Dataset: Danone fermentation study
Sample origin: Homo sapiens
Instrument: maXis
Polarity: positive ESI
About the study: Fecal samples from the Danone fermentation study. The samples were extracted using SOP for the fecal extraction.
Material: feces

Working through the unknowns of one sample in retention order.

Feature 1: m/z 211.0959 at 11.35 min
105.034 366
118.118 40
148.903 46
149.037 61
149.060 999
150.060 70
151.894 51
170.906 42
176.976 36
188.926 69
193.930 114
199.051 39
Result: Likely 2-(2-Hydroxyethoxy)ethyl benzoate, O=C(OCCOCCO)c1ccccc1 (C11H14O4, [M+H]+). Likely class: Benzene and substituted derivatives. This scan alone may not settle the call.
Annotated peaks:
105.034 = C7H5O+ benzoyl
149.060 = C9H9O2+ (*CCOC(=O)c1ccccc1)
Candidates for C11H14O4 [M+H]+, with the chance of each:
2-(2-Hydroxyethoxy)ethyl benzoate, O=C(OCCOCCO)c1ccccc1 0.73
not listed 0.27

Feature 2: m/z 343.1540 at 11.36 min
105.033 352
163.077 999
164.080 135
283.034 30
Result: The ion is C20H23O5+. This scan alone may not settle the call. Some main peaks are unassigned, so the spectrum may be mixed.

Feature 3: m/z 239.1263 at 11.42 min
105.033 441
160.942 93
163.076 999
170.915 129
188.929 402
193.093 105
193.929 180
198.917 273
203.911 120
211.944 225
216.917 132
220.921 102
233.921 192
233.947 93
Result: Ion formula probably C13H19O4+. This scan alone may not settle the call. Some main peaks are unassigned, so the spectrum may be mixed.

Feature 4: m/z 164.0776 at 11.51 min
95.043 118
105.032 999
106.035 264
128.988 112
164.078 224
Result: Ion formula probably C10H11O2+. The selected precursor is its M+1 isotope peak.

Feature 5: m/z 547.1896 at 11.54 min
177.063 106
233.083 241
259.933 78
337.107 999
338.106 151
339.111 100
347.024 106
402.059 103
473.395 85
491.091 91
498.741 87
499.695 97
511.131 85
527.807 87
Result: Ion formula probably C30H31N2O6S+.
Annotated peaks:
337.107 = C20H17O5+
338.106 = C16H20NO5S+
Candidates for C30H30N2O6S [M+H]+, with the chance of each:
CCOC(Cc1ccc(OCc2ccc(Sc3ccc(-c4cc(C(=O)NC)no4)cc3)cc2C)cc1)C(=O)O 0.20
not listed 0.80

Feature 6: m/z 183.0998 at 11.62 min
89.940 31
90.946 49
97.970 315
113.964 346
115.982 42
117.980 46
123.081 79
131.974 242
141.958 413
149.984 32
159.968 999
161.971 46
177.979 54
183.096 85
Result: Likely inorganic or metal-containing ion.

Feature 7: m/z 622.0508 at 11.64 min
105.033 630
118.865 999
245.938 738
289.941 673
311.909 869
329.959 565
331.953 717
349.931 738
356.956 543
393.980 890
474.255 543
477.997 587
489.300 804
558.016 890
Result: Likely inorganic or metal-containing ion.

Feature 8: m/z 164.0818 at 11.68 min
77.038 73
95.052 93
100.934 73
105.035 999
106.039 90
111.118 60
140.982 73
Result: The ion is C8H10N3O+. This scan alone may not settle the call.

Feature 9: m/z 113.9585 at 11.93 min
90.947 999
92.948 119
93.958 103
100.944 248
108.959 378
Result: Likely inorganic or metal-containing ion.

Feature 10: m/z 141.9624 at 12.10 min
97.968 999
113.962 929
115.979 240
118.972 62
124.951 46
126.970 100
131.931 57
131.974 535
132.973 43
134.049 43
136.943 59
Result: Likely inorganic or metal-containing ion.

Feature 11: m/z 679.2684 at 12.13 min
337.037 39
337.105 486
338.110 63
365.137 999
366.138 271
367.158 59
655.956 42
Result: Ion formula probably C35H44NaO12+. This scan alone may not settle the call.

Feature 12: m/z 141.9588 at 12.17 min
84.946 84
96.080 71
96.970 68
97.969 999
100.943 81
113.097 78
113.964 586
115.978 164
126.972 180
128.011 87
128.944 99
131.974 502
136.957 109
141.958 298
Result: Likely inorganic or metal-containing ion.

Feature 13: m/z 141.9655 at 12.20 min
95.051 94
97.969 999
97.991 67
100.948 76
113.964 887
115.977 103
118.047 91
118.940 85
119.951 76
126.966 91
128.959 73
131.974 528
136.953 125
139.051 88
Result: Likely inorganic or metal-containing ion.

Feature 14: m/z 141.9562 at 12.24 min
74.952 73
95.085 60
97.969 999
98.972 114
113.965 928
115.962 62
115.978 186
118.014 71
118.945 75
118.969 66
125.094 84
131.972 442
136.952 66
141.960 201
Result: Likely inorganic or metal-containing ion.

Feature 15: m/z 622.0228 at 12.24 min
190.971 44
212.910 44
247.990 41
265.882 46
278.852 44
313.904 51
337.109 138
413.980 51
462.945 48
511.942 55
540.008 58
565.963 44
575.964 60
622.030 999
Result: Likely inorganic or metal-containing ion.

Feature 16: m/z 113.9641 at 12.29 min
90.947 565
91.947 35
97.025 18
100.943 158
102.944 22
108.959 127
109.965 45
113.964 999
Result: Likely inorganic or metal-containing ion.

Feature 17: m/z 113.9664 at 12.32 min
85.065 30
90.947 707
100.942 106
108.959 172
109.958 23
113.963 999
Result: Likely inorganic or metal-containing ion. This scan alone may not settle the call.

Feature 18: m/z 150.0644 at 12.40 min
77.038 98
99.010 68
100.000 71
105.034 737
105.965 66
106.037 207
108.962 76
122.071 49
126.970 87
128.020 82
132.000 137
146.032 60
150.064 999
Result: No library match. Formula: undetermined. By mass alone: 122.071 C6H8N3+, 77.038 C6H5+.

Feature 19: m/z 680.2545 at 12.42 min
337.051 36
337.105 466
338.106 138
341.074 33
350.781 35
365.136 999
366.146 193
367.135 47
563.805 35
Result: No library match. Formula candidates: C32H42NO15+ 0.57. Assuming C32H42NO15+: fragments: 365.136 C22H21O5+, 337.105 C20H17O5+.

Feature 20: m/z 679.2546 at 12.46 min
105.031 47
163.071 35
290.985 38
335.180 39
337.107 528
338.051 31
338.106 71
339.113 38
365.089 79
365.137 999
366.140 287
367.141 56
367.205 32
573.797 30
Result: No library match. Formula: undetermined.

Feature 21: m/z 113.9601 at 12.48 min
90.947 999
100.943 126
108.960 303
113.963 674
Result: Likely inorganic or metal-containing ion. This scan alone may not settle the call.

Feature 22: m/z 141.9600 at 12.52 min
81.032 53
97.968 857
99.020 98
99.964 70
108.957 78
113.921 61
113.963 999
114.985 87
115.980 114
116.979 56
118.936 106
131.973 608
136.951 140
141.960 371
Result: Likely inorganic or metal-containing ion.

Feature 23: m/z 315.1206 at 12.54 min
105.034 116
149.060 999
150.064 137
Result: Likely Diethylene glycol dibenzoate, O=C(OCCOCCOC(=O)c1ccccc1)c1ccccc1 or a close isomer (C18H18O5, [M+H]+).
Annotated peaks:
105.034 = C7H5O+
149.060 = C9H9O2+
Candidates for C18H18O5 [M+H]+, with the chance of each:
Diethylene glycol dibenzoate, O=C(OCCOCCOC(=O)c1ccccc1)c1ccccc1 0.42
not listed 0.58

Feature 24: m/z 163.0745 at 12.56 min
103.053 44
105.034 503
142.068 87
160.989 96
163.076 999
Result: Ion formula probably C10H11O2+.
Annotated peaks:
105.034 = C7H5O+ loss of C3H6O
163.076 = C10H11O2+ precursor
Candidates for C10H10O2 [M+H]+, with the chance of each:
Benzoylacetone, CC(=O)CC(=O)c1ccccc1 0.35
not listed 0.65

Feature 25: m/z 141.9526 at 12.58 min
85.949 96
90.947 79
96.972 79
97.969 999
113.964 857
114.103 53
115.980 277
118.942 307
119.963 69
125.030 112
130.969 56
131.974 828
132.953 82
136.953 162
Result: Likely inorganic or metal-containing ion.

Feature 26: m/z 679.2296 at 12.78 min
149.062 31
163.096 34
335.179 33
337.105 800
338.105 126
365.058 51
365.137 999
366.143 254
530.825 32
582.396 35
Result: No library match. Formula candidates: C26H39N4O17+ 0.12.

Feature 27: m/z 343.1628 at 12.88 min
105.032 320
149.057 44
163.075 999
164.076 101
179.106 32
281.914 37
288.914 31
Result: Likely formula C19H22N2O4 ([M+H]+, ion C19H23N2O4+). This scan alone may not settle the call.
Annotated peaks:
163.075 = C10H11O2+

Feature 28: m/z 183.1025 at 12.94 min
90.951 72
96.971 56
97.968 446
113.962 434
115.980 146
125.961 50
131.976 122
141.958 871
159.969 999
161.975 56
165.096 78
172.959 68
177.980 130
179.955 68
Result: Likely inorganic or metal-containing ion.

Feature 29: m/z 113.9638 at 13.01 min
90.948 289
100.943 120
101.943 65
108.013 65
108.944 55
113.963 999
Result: Likely inorganic or metal-containing ion.
